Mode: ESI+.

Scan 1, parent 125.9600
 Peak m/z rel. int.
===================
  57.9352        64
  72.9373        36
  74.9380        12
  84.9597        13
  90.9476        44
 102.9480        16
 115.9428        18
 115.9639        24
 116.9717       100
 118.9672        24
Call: Reads as inorganic or metal-containing ion. Observed at 365 s.

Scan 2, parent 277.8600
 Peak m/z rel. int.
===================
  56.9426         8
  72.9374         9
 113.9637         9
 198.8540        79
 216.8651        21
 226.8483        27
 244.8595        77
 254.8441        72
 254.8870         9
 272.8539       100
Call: Reads as inorganic or metal-containing ion. Observed at 366 s.

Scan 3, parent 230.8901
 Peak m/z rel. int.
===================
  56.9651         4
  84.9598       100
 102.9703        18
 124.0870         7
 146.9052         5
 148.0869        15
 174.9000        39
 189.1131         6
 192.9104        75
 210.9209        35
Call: Reads as inorganic or metal-containing ion. Observed at 370 s.

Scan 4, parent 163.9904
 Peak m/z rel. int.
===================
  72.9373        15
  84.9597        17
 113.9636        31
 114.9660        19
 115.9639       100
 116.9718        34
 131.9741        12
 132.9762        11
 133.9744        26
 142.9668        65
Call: Reads as inorganic or metal-containing ion. Observed at 370 s.

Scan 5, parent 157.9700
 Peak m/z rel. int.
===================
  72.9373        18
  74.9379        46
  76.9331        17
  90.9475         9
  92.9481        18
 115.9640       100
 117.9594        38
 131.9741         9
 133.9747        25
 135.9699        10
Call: Reads as inorganic or metal-containing ion. Observed at 371 s.

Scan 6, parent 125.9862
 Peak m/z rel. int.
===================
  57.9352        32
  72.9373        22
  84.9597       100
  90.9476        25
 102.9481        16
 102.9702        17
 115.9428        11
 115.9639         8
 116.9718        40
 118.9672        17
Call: Reads as inorganic or metal-containing ion. Observed at 371 s.

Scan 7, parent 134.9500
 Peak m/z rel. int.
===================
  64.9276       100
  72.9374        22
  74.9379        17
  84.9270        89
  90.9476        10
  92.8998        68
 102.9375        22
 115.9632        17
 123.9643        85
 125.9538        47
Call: Reads as inorganic or metal-containing ion. Observed at 374 s.

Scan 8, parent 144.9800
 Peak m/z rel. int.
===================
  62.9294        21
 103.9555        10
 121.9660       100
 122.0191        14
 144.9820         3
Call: Reads as inorganic or metal-containing ion. Observed at 375 s.

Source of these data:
MS platform: Q Exactive
Run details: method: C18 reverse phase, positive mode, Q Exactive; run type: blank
Dataset: ONR Primary - Stool
